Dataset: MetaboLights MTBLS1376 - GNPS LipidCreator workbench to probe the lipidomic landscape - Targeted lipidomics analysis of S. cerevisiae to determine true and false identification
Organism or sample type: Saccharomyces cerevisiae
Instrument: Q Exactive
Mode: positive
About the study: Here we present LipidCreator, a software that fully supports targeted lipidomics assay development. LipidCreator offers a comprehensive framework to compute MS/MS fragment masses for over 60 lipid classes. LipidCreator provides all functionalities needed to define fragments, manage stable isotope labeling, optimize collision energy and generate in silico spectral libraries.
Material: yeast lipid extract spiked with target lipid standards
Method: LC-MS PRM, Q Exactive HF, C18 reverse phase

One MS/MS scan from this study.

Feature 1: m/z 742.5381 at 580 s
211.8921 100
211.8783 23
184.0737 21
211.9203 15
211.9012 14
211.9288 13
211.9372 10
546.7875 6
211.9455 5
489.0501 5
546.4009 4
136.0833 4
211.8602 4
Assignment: Ion formula probably C41H77NO8P+. Much of the strong signal is not assigned to this ion.
